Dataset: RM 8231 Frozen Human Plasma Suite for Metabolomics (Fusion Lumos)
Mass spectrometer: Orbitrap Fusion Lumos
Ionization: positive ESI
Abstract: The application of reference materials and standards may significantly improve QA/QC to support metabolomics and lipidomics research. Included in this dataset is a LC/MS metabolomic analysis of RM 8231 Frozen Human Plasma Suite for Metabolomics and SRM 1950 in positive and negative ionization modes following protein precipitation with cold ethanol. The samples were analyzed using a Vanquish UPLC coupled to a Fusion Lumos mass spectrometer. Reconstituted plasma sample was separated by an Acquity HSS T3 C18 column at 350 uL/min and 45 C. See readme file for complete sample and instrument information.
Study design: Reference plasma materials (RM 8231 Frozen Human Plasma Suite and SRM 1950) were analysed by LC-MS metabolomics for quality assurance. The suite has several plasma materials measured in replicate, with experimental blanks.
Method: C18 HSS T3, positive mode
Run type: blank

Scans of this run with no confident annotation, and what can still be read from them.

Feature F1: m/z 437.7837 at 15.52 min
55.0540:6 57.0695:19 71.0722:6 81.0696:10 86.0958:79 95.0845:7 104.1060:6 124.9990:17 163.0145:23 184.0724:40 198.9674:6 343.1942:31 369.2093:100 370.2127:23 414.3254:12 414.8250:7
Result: Fragments with one fitting formula: 104.1060 C5H14NO+, 95.0845 C7H11+, 86.0958 C5H12N+, 81.0696 C6H9+, 57.0695 C4H9+, 55.0540 C4H7+. No formula scored well. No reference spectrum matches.

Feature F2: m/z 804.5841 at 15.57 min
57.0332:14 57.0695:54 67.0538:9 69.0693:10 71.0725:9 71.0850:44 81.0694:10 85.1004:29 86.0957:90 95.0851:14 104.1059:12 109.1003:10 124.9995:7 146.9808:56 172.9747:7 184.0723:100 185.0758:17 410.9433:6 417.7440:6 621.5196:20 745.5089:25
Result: Best ion formula, uncertain: C45H84NNaO7P+. Estimated probability 0.59.
Peaks: 745.5089 C42H75NaO7P+ | 146.9808 C2H5NaO4P+ | 109.1003 C8H13+ | 104.1059 C5H14NO+ | 95.0851 C7H11+ | 86.0957 C5H12N+ | 85.1004 C6H13+ | 81.0694 C6H9+ | 71.0850 C5H11+ | 69.0693 C5H9+ | 67.0538 C5H7+ | 57.0695 C4H9+ | 57.0332 C3H5O+

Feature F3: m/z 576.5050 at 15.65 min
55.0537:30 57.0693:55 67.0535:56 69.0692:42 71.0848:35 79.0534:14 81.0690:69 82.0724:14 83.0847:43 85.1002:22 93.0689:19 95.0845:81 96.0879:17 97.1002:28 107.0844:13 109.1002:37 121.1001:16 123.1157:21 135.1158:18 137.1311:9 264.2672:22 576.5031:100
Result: Best ion formula, uncertain: C37H67O4+.

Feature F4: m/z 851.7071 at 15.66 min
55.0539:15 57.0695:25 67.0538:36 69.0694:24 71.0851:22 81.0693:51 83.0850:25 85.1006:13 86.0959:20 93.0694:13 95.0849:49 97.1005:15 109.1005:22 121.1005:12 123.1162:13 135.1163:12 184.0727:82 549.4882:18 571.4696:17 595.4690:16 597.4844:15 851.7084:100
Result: Fragments with one fitting formula: 135.1163 C10H15+, 123.1162 C9H15+, 121.1005 C9H13+, 109.1005 C8H13+, 97.1005 C7H13+, 95.0849 C7H11+, 93.0694 C7H9+, 86.0959 C5H12N+, 85.1006 C6H13+, 83.0850 C6H11+, 81.0693 C6H9+, 71.0851 C5H11+, 69.0694 C5H9+, 67.0538 C5H7+, 57.0695 C4H9+, 55.0539 C4H7+. No formula scored well. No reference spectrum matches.

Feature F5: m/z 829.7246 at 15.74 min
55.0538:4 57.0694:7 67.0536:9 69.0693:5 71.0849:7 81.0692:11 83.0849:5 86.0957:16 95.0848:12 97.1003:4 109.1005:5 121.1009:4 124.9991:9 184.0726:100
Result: Fragments with one fitting formula: 109.1005 C8H13+, 95.0848 C7H11+, 86.0957 C5H12N+, 81.0692 C6H9+, 71.0849 C5H11+, 69.0693 C5H9+, 67.0536 C5H7+, 57.0694 C4H9+. No formula scored well. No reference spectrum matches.

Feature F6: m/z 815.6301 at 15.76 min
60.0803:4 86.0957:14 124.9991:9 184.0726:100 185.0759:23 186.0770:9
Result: A weak lead: PC 38:2, C46H88NO8P, [M+H]+. What was isolated is the M+1 isotope of that ion. Estimated probability 0.66.

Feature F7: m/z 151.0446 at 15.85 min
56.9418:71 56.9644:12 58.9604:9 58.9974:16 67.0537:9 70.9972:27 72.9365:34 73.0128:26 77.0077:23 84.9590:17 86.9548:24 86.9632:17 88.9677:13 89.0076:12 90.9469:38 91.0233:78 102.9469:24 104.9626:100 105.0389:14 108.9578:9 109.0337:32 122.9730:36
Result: Losses from the precursor: C2H2O to 109.0337, CH2O2 to 105.0389, C2H4O2 to 91.0233. No formula scored well. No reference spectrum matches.

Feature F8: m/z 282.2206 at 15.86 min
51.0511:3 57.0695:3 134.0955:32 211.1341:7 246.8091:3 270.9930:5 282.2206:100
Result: [M+H]+ of C20H27N, probably DBDPA, CC(C)(C)c1ccc(Nc2ccc(C(C)(C)C)cc2)cc1. Likely class: Benzene and substituted derivatives. Estimated probability 0.82.
Possible structures for C20H27N [M+H]+ (probability): DBDPA, CC(C)(C)c1ccc(Nc2ccc(C(C)(C)C)cc2)cc1 0.82 | none of these 0.18
Peaks: 282.2206 precursor | 211.1341 C15H17N+• | 134.0955 C9H12N+ | 57.0695 C4H9+ from *C(C)(C)C

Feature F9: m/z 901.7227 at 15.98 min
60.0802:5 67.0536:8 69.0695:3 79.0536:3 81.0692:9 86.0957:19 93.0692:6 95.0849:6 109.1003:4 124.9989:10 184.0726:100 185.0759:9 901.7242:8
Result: Fragments with one fitting formula: 95.0849 C7H11+, 93.0692 C7H9+, 86.0957 C5H12N+, 81.0692 C6H9+, 67.0536 C5H7+, 60.0802 C3H10N+. No formula scored well. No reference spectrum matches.

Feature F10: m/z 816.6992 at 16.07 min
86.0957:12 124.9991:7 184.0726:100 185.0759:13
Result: A weak lead: SM 42:1;O2, C47H95N2O6P, [M+H]+. What was isolated is the M+1 isotope of that ion. Estimated probability 0.57.

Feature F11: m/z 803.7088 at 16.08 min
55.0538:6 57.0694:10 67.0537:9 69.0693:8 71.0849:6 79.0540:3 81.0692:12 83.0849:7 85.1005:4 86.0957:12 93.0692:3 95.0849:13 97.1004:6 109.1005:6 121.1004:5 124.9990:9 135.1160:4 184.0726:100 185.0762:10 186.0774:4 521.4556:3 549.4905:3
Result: Fragments with one fitting formula: 109.1005 C8H13+, 97.1004 C7H13+, 95.0849 C7H11+, 86.0957 C5H12N+, 83.0849 C6H11+, 81.0692 C6H9+, 71.0849 C5H11+, 69.0693 C5H9+, 67.0537 C5H7+, 57.0694 C4H9+, 55.0538 C4H7+. No formula scored well. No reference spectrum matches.

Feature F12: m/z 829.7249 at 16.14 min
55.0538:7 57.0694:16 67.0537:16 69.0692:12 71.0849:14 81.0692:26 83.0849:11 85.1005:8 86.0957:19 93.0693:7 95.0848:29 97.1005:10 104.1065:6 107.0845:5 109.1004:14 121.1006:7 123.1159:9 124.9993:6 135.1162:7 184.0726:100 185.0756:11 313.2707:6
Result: Fragments with one fitting formula: 135.1162 C10H15+, 123.1159 C9H15+, 121.1006 C9H13+, 109.1004 C8H13+, 107.0845 C8H11+, 104.1065 C5H14NO+, 97.1005 C7H13+, 95.0848 C7H11+, 93.0693 C7H9+, 86.0957 C5H12N+, 85.1005 C6H13+, 83.0849 C6H11+, 81.0692 C6H9+, 71.0849 C5H11+, 69.0692 C5H9+, 67.0537 C5H7+, 57.0694 C4H9+, 55.0538 C4H7+. No formula scored well. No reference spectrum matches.

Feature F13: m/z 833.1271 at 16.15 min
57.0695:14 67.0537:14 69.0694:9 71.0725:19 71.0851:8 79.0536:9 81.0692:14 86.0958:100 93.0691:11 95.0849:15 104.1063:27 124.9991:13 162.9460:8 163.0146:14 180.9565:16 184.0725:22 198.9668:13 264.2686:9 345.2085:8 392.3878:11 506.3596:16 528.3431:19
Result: Fragments with one fitting formula: 104.1063 C5H14NO+, 95.0849 C7H11+, 93.0691 C7H9+, 86.0958 C5H12N+, 81.0692 C6H9+, 79.0536 C6H7+, 71.0851 C5H11+, 69.0694 C5H9+, 67.0537 C5H7+, 57.0695 C4H9+. No formula scored well. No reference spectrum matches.

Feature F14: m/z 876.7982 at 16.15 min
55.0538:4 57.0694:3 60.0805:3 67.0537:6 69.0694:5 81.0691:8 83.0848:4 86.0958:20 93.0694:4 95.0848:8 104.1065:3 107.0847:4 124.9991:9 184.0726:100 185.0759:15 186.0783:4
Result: Fragments with one fitting formula: 95.0848 C7H11+, 86.0958 C5H12N+, 81.0691 C6H9+, 69.0694 C5H9+, 67.0537 C5H7+. No formula scored well. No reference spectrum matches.

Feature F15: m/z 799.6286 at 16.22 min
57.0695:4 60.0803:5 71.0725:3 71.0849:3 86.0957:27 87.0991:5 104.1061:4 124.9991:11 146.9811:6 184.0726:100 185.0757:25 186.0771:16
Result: Best ion formula, uncertain: C45H88N2O7P+. Another ion of the same compound would help confirm this. Estimated probability 0.63.
Peaks: 184.0726 C5H15NO4P+ | 124.9991 C2H6O4P+ | 104.1061 C5H14NO+ | 86.0957 C5H12N+ | 60.0803 C3H10N+

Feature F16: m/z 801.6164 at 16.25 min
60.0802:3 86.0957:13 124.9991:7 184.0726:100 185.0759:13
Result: Best ion formula, uncertain: C45H87NO8P+.

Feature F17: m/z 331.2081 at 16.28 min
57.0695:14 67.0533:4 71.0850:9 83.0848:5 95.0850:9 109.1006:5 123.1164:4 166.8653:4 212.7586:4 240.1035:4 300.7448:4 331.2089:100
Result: Formula candidates: C21H31OS+ (70% of fragment height); C15H32NaO6+ (70% of fragment height). If C21H31OS+: assigned ions: 123.1164 C9H15+, 109.1006 C8H13+, 95.0850 C7H11+, 83.0848 C6H11+, 71.0850 C5H11+, 67.0533 C5H7+, 57.0695 C4H9+. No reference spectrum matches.

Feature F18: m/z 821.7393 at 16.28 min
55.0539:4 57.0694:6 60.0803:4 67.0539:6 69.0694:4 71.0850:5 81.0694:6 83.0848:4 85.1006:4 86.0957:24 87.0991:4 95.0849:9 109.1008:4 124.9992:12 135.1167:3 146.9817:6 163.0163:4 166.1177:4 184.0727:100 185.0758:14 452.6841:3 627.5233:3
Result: Fragments with one fitting formula: 95.0849 C7H11+, 86.0957 C5H12N+, 81.0694 C6H9+, 71.0850 C5H11+, 67.0539 C5H7+, 57.0694 C4H9+. No formula scored well. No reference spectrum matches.

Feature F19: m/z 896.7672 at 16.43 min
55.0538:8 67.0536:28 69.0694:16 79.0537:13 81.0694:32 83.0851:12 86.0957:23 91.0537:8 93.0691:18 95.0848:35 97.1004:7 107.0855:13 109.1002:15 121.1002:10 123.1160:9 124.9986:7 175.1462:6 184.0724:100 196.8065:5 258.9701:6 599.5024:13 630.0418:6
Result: Fragments with one fitting formula: 123.1160 C9H15+, 121.1002 C9H13+, 109.1002 C8H13+, 97.1004 C7H13+, 95.0848 C7H11+, 93.0691 C7H9+, 91.0537 C7H7+, 86.0957 C5H12N+, 83.0851 C6H11+, 81.0694 C6H9+, 79.0537 C6H7+, 69.0694 C5H9+, 67.0536 C5H7+, 55.0538 C4H7+. No formula scored well. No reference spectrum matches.

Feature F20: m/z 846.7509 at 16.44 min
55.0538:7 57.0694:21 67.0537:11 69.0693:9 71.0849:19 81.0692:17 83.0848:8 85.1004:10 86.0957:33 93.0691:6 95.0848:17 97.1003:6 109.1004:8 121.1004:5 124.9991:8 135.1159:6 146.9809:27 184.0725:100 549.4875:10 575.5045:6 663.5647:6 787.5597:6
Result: Fragments with one fitting formula: 135.1159 C10H15+, 121.1004 C9H13+, 109.1004 C8H13+, 97.1003 C7H13+, 95.0848 C7H11+, 93.0691 C7H9+, 86.0957 C5H12N+, 85.1004 C6H13+, 83.0848 C6H11+, 81.0692 C6H9+, 71.0849 C5H11+, 69.0693 C5H9+, 67.0537 C5H7+, 57.0694 C4H9+, 55.0538 C4H7+. No formula scored well. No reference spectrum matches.

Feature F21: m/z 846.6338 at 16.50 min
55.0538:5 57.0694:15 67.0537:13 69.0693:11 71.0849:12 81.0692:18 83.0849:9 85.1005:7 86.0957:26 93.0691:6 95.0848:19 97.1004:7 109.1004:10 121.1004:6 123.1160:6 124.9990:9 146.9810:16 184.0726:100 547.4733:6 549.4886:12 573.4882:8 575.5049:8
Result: Best ion formula, uncertain: C48H90NNaO7P+. Another ion of the same compound would help confirm this. Estimated probability 0.88.
Peaks: 146.9810 C2H5NaO4P+ | 123.1160 C9H15+ | 121.1004 C9H13+ | 109.1004 C8H13+ | 97.1004 C7H13+ | 95.0848 C7H11+ | 93.0691 C7H9+ | 86.0957 C5H12N+ | 85.1005 C6H13+ | 83.0849 C6H11+ | 81.0692 C6H9+ | 71.0849 C5H11+ | 69.0693 C5H9+ | 67.0537 C5H7+ | 57.0694 C4H9+ | 55.0538 C4H7+

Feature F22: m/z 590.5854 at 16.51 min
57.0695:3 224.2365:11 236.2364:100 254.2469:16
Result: Formula candidates: C39H76NO2+ (85% of fragment height). If C39H76NO2+: main product ions: 254.2469 C16H32NO+, 236.2364 C16H30N+, 224.2365 C15H30N+. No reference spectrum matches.
